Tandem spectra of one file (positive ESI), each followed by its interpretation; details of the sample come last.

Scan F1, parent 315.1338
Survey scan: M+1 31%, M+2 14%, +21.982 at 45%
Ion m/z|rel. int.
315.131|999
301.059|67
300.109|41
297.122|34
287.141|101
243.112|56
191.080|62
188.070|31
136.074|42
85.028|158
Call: Fragments with one fitting formula: 85.028 C4H5O2+. Formula: undetermined. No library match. It comes off at 10.8 min. CE 32.

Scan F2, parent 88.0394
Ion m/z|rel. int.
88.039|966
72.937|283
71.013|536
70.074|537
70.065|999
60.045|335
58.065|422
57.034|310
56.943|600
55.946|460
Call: Likely formula C3H5NO2 ([M+H]+, ion C3H6NO2+). The spectrum may be mixed. It comes off at 10.8 min. CE 32.

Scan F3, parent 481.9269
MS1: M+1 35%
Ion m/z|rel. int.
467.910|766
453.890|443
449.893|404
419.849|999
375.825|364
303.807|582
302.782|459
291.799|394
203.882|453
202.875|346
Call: Likely inorganic or metal-containing ion. It comes off at 10.8 min. CE 32.

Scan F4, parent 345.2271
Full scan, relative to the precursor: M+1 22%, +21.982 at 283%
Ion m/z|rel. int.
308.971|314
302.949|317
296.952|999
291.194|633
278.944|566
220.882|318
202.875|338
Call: Ion formula probably C18H33O6+. Another ion of the same compound would help confirm this. Some main peaks are unassigned, so the spectrum may be mixed. It comes off at 10.8 min. CE 32.

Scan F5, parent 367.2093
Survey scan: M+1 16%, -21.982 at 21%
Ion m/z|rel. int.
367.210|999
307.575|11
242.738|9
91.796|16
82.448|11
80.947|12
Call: Ion formula probably C18H32NaO6+. This scan alone may not settle the call. It comes off at 10.8 min. CE 32.

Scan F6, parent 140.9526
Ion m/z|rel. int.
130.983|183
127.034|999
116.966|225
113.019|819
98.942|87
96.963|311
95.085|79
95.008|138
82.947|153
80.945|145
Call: Losses from the precursor: CO2 to 96.963. Formula: undetermined. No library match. The spectrum may be mixed. It comes off at 10.8 min. CE 32.

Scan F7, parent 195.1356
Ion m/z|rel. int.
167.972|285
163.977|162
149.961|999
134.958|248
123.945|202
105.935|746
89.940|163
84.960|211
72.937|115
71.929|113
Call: Likely inorganic or metal-containing ion. The spectrum may be mixed. It comes off at 10.8 min. CE 32.

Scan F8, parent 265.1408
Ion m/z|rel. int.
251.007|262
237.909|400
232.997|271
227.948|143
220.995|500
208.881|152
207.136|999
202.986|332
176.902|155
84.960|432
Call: Ion formula probably C13H22NaO4+. Another ion of the same compound would help confirm this. The spectrum may be mixed. It comes off at 10.8 min. CE 32.

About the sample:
Organism or sample type: Homo sapiens
Mass spectrometer: Thermo Q Exactive HF-X Orbitrap
Study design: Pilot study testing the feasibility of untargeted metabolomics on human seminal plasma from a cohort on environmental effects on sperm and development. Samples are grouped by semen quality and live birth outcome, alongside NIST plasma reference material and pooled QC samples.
This injection: material: NIST SRM 1950 blood plasma; run type: standard; chromatography: Reversed phase; Acquity UPLC HSS T3 C18 (100 x 2.1mm, 1.8um)
Data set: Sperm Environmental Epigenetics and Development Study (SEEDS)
